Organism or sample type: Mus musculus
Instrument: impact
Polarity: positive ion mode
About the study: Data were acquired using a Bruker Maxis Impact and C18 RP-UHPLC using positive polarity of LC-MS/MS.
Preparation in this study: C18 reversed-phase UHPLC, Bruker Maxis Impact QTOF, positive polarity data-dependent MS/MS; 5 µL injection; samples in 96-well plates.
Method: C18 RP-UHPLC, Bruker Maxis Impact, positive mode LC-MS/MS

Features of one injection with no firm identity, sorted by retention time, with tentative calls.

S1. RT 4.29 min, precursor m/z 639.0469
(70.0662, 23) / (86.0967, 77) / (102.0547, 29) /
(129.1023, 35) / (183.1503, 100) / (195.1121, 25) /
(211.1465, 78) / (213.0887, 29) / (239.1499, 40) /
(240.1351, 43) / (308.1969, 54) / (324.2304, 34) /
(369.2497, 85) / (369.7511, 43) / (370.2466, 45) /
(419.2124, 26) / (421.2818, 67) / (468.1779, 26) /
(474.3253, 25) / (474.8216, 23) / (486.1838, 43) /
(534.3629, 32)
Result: By mass alone: 102.0547 C4H8NO2+, 86.0967 C5H12N+. Often a marker: 86.0967 (leucine or isoleucine immonium); isomers are possible. No formula scored well. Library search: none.

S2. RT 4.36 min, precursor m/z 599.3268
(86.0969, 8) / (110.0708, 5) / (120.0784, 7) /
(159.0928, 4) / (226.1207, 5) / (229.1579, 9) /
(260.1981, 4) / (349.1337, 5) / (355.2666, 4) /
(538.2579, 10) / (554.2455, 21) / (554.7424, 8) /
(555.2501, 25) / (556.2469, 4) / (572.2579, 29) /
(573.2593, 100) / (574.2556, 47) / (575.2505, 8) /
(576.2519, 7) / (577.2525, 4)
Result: By mass alone: 110.0708 C5H8N3+, 86.0969 C5H12N+. No formula scored well. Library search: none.

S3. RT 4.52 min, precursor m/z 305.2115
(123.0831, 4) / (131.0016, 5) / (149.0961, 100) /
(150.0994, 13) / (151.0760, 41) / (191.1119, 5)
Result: Likely formula C19H28O3 ([M+H]+, ion C19H29O3+). (p = 0.87).
Annotated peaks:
  149.0961 C10H13O+ (C9H16O2 lost)
  151.0760 C9H11O2+ (C10H18O lost)

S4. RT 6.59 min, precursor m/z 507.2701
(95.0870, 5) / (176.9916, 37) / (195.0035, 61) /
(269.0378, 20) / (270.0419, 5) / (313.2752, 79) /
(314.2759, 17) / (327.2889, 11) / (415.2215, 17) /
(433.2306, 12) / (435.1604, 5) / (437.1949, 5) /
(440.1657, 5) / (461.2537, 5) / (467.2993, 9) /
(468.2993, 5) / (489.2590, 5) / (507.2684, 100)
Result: Likely the lipid LPG 16:0 (C22H45O9P, [M+Na]+). (p = 0.89).
Annotated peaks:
  195.0035 C3H9NaO6P+
  313.2752 C19H37O3+ (C3H8NaO6P lost)
  327.2889 C20H39O3+ (C2H6NaO6P lost)
  415.2215 C19H37NaO6P+ (C3H8O3 lost)
  489.2590 C22H43NaO8P+ (H2O lost)
  507.2684 C22H45NaO9P+ precursor
